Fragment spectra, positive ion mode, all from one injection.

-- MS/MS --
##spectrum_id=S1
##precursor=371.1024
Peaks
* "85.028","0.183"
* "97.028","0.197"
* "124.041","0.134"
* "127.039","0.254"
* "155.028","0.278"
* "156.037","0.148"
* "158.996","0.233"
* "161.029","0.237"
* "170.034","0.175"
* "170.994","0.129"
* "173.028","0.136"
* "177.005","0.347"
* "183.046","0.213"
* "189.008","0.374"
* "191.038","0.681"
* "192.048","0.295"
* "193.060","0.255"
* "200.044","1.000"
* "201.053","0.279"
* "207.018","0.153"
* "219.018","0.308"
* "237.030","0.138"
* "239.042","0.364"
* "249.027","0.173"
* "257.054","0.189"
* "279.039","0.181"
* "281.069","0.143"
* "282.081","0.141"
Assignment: Precursor loses C6H12O6 to 191.038. Small ions: 85.028 C4H5O2+. No formula scored well. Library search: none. RT 0.5 min.

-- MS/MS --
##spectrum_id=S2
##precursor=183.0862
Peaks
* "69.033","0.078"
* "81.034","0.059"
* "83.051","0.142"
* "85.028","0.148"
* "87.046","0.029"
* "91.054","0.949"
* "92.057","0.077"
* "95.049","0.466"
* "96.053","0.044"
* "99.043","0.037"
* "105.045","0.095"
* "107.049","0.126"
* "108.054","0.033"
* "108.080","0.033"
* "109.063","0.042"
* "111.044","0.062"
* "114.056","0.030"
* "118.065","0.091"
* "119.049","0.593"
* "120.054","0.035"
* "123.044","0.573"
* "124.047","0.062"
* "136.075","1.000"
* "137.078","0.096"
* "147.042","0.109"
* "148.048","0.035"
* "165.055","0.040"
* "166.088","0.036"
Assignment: The ion is C6H15O6+. Much of the strong signal is not assigned to this ion. RT 0.3 min.

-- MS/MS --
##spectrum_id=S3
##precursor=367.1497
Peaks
* "85.029","0.029"
* "97.029","0.023"
* "118.065","0.036"
* "127.038","0.024"
* "130.064","0.021"
* "132.080","0.045" C9H10N+
* "144.081","0.110" C10H10N+
* "145.077","0.027"
* "146.059","0.332" C9H8NO+
* "147.062","0.031"
* "156.081","0.041" C11H10N+
* "159.091","0.065" C10H11N2+
* "160.078","0.027"
* "170.059","0.053" C11H8NO+
* "171.090","0.022"
* "184.073","0.031"
* "185.039","0.054" C3H9N2O7+
* "188.070","1.000" C11H10NO2+
* "189.074","0.146"
* "202.085","0.041" C12H12NO2+
* "203.053","0.272"
* "205.097","0.069" C11H13N2O2+
* "230.082","0.505" C13H12NO3+
* "231.083","0.075"
* "247.107","0.027"
* "332.114","0.034"
* "350.125","0.104"
* "365.104","0.101"
Assignment: Tentatively 1-beta-D-Glucopyranosyl-L-tryptophan, NC(Cc1cn(C2OC(CO)C(O)C(O)C2O)c2ccccc12)C(=O)O or a related isomer (C17H22N2O7, [M+H]+). Confidence 0.61. RT 0.6 min.
Chance of each structure for C17H22N2O7 [M+H]+: Tryptophan 2-C-mannoside, NC(Cc1c(C2OC(CO)C(O)C(O)C2O)[nH]c2ccccc12)C(=O)O 29%; 1-beta-D-Glucopyranosyl-L-tryptophan, NC(Cc1cn(C2OC(CO)C(O)C(O)C2O)c2ccccc12)C(=O)O 9%; NC(Cc1c[nH]c2ccccc12)C(=O)OC1C(O)OC(CO)C(O)C1O 4%; not listed 58%

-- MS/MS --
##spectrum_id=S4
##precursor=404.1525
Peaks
* "191.037","0.038"
* "225.034","0.042"
* "241.106","0.039" C12H17O5+
* "242.101","0.103" C11H16NO5+
* "243.032","0.050"
* "287.108","0.199" C11H20NaO7+
* "333.116","0.045"
* "404.154","1.000" C15H27NNaO10+ (precursor)
Assignment: C15H27NNaO10+; most likely C15H27NO10 as [M+Na]+. No structure assigned. Confidence 0.89. RT 0.7 min.
Chance of each structure for C15H27NO10 [M+Na]+: CC(C)(COC1OC(CO)C(O)C(O)C1O)C(O)C(=O)NCCC(=O)O 18%; not listed 82%

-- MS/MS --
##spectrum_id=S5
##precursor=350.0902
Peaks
* "85.028","0.061" C4H5O2+
* "99.044","0.029"
* "120.081","0.718" C8H10N+
* "121.083","0.140"
* "122.086","0.027"
* "126.038","0.037"
* "127.040","0.043"
* "131.047","0.034"
* "133.061","0.044"
* "138.033","0.030"
* "149.028","0.033"
* "149.058","0.041"
* "152.018","0.045" C3H6NO6+
* "162.057","0.025"
* "166.086","0.438" C9H12NO2+
* "167.090","0.089"
* "168.092","0.033"
* "170.027","0.374" C7H8NO2S+
* "171.031","0.049"
* "184.039","0.034"
* "186.072","0.025"
* "188.037","1.000" C7H10NO3S+
* "189.010","0.041"
* "189.040","0.113"
* "190.034","0.027"
* "191.036","0.031"
* "200.047","0.028"
* "230.047","0.114" C9H12NO4S+
Assignment: C13H20NO8S+; most likely C13H19NO8S as [M+H]+. No structure assigned. A better scan would help confirm this. Confidence 0.77. RT 0.5 min.

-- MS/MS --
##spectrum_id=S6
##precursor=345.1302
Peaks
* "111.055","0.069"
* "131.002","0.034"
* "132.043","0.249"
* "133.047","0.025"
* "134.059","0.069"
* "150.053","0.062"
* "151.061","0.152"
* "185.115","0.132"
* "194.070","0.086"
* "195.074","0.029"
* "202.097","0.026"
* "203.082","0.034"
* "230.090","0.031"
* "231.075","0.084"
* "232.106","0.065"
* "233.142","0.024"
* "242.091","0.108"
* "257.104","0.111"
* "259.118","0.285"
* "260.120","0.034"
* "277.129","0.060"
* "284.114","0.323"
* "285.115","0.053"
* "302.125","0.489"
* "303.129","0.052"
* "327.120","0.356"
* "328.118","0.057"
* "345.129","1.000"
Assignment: Precursor loses H2O to 327.120. Formula candidates: C15H17N6O4+, score 0.56. The first would be C15H16N6O4 as [M+H]+. Under C15H17N6O4+: main product ions: 327.120 C15H15N6O3+, 302.125 C14H16N5O3+, 284.114 C14H14N5O2+, 277.129 C13H17N4O3+, 259.118 C13H15N4O2+, 231.075 C12H11N2O3+, 203.082 C11H11N2O2+, 202.097 C11H12N3O+, 151.061 C6H7N4O+, 134.059 C8H8NO+, 132.043 C8H6NO+, 111.055 C5H7N2O+. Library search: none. RT 1.0 min.

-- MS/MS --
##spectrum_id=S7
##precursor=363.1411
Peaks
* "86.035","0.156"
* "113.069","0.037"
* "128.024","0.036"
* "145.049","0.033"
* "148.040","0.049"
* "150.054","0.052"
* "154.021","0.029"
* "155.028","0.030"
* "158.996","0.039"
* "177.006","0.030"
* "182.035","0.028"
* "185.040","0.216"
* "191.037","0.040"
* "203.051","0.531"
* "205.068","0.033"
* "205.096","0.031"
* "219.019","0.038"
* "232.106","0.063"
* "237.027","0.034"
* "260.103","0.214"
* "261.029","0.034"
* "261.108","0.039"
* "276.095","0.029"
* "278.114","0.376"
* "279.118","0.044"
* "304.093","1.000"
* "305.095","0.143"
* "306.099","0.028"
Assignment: No formula scored well. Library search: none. RT 0.7 min.

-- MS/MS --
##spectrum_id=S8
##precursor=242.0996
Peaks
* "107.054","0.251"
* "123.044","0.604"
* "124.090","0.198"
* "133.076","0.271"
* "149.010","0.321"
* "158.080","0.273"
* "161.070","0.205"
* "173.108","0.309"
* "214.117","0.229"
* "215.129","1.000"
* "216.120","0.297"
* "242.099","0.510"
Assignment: The ion is C9H17NNaO5+. Another ion of the same compound would help confirm this. Much of the strong signal is not assigned to this ion. RT 0.6 min.

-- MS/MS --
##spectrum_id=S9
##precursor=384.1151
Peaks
* "136.061","0.036"
* "149.010","0.042"
* "155.107","0.030"
* "162.078","0.109" C7H8N5+
* "177.009","0.029"
* "188.055","0.065" C7H10NO5+
* "191.023","0.040"
* "192.051","0.070" C7H6N5O2+
* "193.013","0.038"
* "193.052","0.028"
* "201.053","0.036"
* "203.053","1.000" C6H9N3O5+•
* "204.052","0.041" C8H6N5O2+
* "205.068","0.509"
* "206.070","0.041"
* "209.038","0.036"
* "219.016","0.022"
* "220.016","0.021"
* "234.060","0.065" C8H12NO7+
* "252.072","0.557" C9H10N5O4+ (*n1cnc2c(NC(CC(=O)O)C(=O)O)ncnc21)
* "253.075","0.063"
* "384.114","0.024" C14H18N5O8+ (precursor)
Assignment: Likely S-N6-succinyladenosine, O=C(O)CC(Nc1ncnc2c1ncn2C1OC(CO)C(O)C1O)C(=O)O (C14H17N5O8, [M+H]+). Confidence 0.72. RT 0.7 min.
Chance of each structure for C14H17N5O8 [M+H]+: S-N6-succinyladenosine, O=C(O)CC(Nc1ncnc2c1ncn2C1OC(CO)C(O)C1O)C(=O)O 72%; not listed 28%

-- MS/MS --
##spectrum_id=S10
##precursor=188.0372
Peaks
* "69.988","0.060"
* "91.052","0.042"
* "111.012","0.047" C2H7O3S+
* "112.019","0.131"
* "118.063","0.139"
* "128.048","0.074"
* "139.009","0.066"
* "140.015","0.166"
* "143.071","0.064"
* "152.016","0.136" C7H6NOS+
* "157.019","0.131" C6H7NO2S+•
* "158.027","0.071" C6H8NO2S+
* "170.027","0.667" C7H8NO2S+
* "188.037","1.000" C7H10NO3S+ (precursor)
Assignment: Ion formula probably C7H10NO3S+. The call may need more than this one scan. Confidence 0.84. RT 0.6 min.
Chance of each structure for C7H9NO3S [M+H]+: 5-(2-hydroxyethyl)-4-methyl-1,3-thiazole-2-carboxylic acid, Cc1nc(C(=O)O)sc1CCO 13%; not listed 87%

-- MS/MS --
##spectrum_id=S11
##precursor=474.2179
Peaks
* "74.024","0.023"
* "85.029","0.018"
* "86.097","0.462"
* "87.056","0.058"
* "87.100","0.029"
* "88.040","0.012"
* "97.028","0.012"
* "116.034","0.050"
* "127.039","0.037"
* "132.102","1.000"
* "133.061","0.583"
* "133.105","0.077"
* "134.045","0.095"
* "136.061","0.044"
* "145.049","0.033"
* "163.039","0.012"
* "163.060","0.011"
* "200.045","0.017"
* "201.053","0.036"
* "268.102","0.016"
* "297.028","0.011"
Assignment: Small ions: 132.102 C6H14NO2+, 87.056 C3H7N2O+, 86.097 C5H12N+. No formula scored well. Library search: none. RT 0.4 min.

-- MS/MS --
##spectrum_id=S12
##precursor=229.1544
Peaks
* "70.065","0.160" C4H8N+
* "96.081","0.069" C6H10N+
* "98.060","0.025"
* "114.055","0.112" C5H8NO2+
* "114.091","0.046" C6H12NO+
* "116.070","0.041" C5H10NO2+
* "124.075","0.046" C7H10NO+
* "126.091","0.018"
* "128.070","0.011"
* "142.086","1.000" C7H12NO2+
* "143.089","0.070"
* "164.016","0.014"
* "167.070","0.011"
* "170.081","0.045" C8H12NO3+
* "182.026","0.051"
* "229.154","0.851" C11H21N2O3+ (precursor)
Assignment: Tentatively Tmap, CC(C(=O)N1CCCC1C(=O)[O-])[N+](C)(C)C (C11H21N2O3, [M]+). Confidence 0.68. RT 0.4 min.
Chance of each structure: Tmap, CC(C(=O)N1CCCC1C(=O)[O-])[N+](C)(C)C as [M]+ 68%; C[N+](C)(C)CCC(=O)N1CCCC1C(=O)O as [M]+ (in silico) 3%; not listed 29%

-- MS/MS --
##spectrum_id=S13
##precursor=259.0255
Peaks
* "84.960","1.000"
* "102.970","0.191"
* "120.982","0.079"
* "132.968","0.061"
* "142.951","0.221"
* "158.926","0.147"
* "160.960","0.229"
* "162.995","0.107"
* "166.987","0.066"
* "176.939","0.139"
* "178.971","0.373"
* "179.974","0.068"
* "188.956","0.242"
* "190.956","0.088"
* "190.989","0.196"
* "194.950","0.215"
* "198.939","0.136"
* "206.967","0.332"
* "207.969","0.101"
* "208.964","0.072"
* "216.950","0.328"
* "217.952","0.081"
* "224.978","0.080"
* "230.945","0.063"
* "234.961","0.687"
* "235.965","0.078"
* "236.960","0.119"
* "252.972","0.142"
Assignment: Likely inorganic or metal-containing ion. Confidence 0.80. RT 0.2 min.

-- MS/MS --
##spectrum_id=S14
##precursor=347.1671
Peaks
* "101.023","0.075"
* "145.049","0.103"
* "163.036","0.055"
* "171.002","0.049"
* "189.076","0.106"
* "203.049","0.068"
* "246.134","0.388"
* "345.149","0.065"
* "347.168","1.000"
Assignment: The ion is C14H28NaO8+. A better scan would help confirm this. RT 0.8 min.

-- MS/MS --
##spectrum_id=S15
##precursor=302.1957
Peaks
* "73.030","0.029"
* "95.048","0.028"
* "99.043","0.078" C5H7O2+
* "102.089","0.036"
* "118.065","0.028"
* "120.084","0.031"
* "123.118","0.032"
* "138.054","0.096" C7H8NO2+
* "139.037","0.040"
* "143.033","0.129" C6H7O4+
* "144.064","0.034"
* "145.021","0.035"
* "145.049","0.556" C6H9O4+
* "146.056","0.050"
* "150.053","0.067"
* "162.076","0.245" C6H12NO4+
* "202.106","1.000" C9H16NO4+
* "203.110","0.089"
* "246.131","0.031"
* "302.196","0.236" C15H28NO5+ (precursor)
Assignment: Ion formula probably C15H28NO5+. The call may need more than this one scan. Confidence 0.56. RT 0.6 min.

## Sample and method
Source given for the study: food metagenome
Instrument: maXis
Material: food and beverage
Extract: ethanol
Method: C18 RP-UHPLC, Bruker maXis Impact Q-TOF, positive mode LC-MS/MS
Title: Global Foodomics dataset 3500
Accession: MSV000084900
